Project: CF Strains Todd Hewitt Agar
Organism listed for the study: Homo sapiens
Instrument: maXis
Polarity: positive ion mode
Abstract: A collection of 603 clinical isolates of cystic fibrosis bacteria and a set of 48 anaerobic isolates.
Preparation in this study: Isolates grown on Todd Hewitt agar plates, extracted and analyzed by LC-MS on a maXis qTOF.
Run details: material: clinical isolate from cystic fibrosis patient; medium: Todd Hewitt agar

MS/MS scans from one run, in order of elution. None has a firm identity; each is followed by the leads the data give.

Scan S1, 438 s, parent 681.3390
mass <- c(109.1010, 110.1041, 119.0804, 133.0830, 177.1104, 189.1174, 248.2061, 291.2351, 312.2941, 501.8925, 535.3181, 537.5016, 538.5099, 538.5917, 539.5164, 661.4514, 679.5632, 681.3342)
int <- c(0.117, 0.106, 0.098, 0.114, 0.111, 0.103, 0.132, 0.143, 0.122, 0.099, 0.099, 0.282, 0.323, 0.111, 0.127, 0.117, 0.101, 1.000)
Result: Low-mass fragments fit 119.0804 C4H11N2O2+, 109.1010 C8H13+. No confident formula. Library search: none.

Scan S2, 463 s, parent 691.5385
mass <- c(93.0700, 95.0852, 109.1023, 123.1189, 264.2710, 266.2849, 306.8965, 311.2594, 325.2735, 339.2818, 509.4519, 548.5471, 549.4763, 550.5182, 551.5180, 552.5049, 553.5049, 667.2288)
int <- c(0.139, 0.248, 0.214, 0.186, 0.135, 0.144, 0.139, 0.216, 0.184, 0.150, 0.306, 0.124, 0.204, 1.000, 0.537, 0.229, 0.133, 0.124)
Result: Neutral losses: C2H8NO4P to 550.5182. Low-mass fragments fit 95.0852 C7H11+, 93.0700 C7H9+. No confident formula. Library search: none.

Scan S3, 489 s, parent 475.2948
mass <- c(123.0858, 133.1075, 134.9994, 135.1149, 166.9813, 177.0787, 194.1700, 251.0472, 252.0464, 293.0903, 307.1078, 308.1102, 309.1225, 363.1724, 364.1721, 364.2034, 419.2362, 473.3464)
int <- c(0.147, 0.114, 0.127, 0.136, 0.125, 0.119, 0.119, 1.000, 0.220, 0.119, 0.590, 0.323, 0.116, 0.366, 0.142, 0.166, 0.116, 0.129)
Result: Tentative composition C28H44O4P+.

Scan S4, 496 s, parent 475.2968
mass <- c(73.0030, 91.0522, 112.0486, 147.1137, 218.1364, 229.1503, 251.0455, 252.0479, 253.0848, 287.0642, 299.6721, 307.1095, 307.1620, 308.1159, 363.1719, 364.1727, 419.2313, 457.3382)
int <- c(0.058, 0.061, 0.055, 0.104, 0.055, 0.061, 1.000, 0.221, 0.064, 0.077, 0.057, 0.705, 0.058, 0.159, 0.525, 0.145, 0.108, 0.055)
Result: Tentative composition C28H44O4P+. This spectrum alone may not be enough to confirm it. Estimated probability 0.55.
Ranked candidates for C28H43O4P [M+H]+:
- bis(2,4-ditert-butylphenyl) hydrogen phosphate, CC(C)(C)c1ccc(OP(=O)(O)Oc2ccc(C(C)(C)C)cc2C(C)(C)C)c(C(C)(C)C)c1, p=19%
- bis(3,5-ditert-butyl-4-hydroxyphenyl)phosphinic acid, CC(C)(C)c1cc(P(=O)(O)c2cc(C(C)(C)C)c(O)c(C(C)(C)C)c2)cc(C(C)(C)C)c1O, p=3%
- CC(C)(C)c1cc(-c2cc(C(C)(C)C)cc(C(C)(C)C)c2OP(O)O)c(O)c(C(C)(C)C)c1, p=3%
- bis(3,5-ditert-butylphenyl) hydrogen phosphate, CC(C)(C)c1cc(OP(=O)(O)Oc2cc(C(C)(C)C)cc(C(C)(C)C)c2)cc(C(C)(C)C)c1, p=3%
- not listed, p=72%
Fragment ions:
- 419.2313 = C24H36O4P+ (loss of C4H8)
- 363.1719 = C20H28O4P+ (loss of C8H16)
- 307.1095 = C16H20O4P+ (loss of C12H24)
- 251.0455 = C12H12O4P+

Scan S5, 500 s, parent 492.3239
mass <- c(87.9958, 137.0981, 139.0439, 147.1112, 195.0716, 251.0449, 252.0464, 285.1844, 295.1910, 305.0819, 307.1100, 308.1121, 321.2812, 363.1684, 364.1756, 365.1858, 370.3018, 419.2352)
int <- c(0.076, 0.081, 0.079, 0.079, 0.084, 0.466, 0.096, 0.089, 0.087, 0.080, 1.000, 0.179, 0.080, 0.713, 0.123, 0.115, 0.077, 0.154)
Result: Tentative composition C28H47NO4P+. Estimated probability 0.54.
Fragment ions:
- 419.2352 = C24H36O4P+ (loss of C4H11N)
- 365.1858 = C20H30O4P+ (loss of C8H17N)
- 363.1684 = C20H28O4P+ (loss of C8H19N)
- 307.1100 = C16H20O4P+ (loss of C12H27N)
- 251.0449 = C12H12O4P+

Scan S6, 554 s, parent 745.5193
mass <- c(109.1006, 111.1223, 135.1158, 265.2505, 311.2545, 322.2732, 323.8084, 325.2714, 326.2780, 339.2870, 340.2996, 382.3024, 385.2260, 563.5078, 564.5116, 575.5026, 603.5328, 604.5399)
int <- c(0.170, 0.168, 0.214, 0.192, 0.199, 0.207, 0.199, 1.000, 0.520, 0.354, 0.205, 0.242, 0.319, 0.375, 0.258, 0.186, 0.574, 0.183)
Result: Low-mass fragments fit 109.1006 C8H13+. No confident formula. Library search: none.

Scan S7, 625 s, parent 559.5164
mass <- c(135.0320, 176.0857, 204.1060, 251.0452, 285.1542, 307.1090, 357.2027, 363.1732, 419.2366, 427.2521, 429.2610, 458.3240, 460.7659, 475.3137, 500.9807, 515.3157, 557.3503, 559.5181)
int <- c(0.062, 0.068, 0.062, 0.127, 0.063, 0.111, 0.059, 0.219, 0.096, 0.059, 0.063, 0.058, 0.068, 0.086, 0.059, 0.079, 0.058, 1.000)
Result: Tentative composition C34H68N2NaO2+. This ion alone may not settle the call.

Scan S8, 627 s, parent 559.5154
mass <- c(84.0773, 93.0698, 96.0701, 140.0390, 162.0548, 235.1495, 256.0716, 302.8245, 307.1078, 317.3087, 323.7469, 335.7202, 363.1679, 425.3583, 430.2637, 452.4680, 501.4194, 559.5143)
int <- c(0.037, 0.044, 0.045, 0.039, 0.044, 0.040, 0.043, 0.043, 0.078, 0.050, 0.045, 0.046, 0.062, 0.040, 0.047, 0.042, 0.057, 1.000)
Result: Tentative composition C34H68N2NaO2+. This ion alone may not settle the call.

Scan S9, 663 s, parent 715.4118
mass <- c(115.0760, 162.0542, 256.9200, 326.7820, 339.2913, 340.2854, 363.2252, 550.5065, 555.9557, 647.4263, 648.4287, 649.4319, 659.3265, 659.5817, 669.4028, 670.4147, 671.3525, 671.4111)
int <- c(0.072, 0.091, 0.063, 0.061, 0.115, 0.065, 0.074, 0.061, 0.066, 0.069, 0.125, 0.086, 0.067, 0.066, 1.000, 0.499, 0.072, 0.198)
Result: Neutral losses: CH2O2 to 669.4028. Low-mass fragments fit 115.0760 C6H11O2+. No confident formula. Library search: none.
